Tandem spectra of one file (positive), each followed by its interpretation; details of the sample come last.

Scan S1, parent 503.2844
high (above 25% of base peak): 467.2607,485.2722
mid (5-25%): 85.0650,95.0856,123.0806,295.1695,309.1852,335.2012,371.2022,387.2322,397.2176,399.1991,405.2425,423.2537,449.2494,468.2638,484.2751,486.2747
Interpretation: Low-mass fragments fit 123.0806 C8H11O+, 95.0856 C7H11+, 85.0650 C5H9O+. tR 4.0 min.

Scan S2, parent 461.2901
high (above 25% of base peak): 407.2581 [C27H35O3+ (loss of 3 H2O)],425.2686 [C27H37O4+ (loss of 2 H2O)],443.2791 [C27H39O5+ (loss of H2O)],461.2909 [precursor]
mid (5-25%): 123.0784,311.2006 [C21H27O2+],329.2112 [C21H29O3+],337.2163,357.2062 [C22H29O4+],389.2476 [C27H33O2+ (loss of H8O4)],408.2617,424.2562,426.2722,444.2827
low (below 5%): 85.0631,113.0577,173.0963 [C12H13O+],283.1678
Interpretation: C27H41O6+; most likely C27H40O6 as [M+H]+. No structure assigned. tR 4.1 min.

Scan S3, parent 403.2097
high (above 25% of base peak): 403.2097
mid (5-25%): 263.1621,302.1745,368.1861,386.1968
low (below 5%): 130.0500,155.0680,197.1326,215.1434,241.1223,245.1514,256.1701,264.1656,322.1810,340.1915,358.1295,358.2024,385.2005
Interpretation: Ion formula C21H32NaO6+; adduct and structure open. A better scan would help confirm this. tR 3.9 min.

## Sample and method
Sample origin: Alternaria
Acquired on: Q Exactive
Time: 3 weeks
Method: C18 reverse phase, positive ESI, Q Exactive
Extract: ethyl acetate
Material: fungal culture extract
Dataset: Chemical and Genetic Fungal Diversity
Repository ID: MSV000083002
